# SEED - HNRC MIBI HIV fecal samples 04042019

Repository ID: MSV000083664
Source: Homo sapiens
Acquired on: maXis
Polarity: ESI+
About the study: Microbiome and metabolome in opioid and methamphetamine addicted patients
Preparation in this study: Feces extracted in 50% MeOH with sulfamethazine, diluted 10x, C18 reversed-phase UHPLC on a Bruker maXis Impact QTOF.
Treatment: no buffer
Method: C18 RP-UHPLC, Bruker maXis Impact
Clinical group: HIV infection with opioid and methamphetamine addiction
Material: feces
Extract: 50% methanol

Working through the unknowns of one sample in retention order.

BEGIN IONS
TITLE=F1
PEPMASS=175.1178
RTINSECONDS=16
70.0641 100 C4H8N+
71.0656 5
84.0428 6
84.0793 8 C5H10N+ loss of CH5N3O2
86.0568 8
96.0433 4
113.0698 39 C5H9N2O+ loss of CH6N2O
114.0554 12
115.0843 3
116.0704 14 C5H10NO2+ from *CCCC(N)C(=O)O
128.0694 5
130.0976 6 C5H12N3O+ loss of CH3NO
141.0691 3
159.0737 4
END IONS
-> [M+H]+ of C6H14N4O2, probably Arginine, NC(N)=NCCCC(N)C(=O)O. Class: Carboxylic acids and derivatives.
Candidates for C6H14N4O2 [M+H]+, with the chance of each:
  Arginine, NC(N)=NCCCC(N)C(=O)O, p=0.84
  none of these, p=0.16

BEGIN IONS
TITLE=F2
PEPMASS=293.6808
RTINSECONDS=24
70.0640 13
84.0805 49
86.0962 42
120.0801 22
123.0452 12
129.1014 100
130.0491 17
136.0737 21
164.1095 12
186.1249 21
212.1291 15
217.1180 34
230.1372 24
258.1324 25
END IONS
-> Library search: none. No confident formula. Low-mass fragments fit 86.0962 C5H12N+, 84.0805 C5H10N+, 70.0640 C4H8N+.

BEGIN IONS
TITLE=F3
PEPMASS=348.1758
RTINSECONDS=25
72.0787 4
74.0593 5 C3H8NO+
84.0443 5 C4H6NO+
86.0956 22 C5H12N+
101.0697 18 C4H9N2O+
128.0676 4
142.1218 28 C8H16NO+
143.1173 9 C7H15N2O+
169.1346 4
170.1178 3
173.1281 4
187.1430 100 C9H19N2O2+
188.1471 10
215.1341 3
END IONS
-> Tentatively Ile-Thr-Asp, CCC(C)C(N)C(=O)NC(C(=O)NC(CC(=O)O)C(=O)O)C(C)O or a related isomer (C14H25N3O7, [M+H]+). Class: Polypeptides.
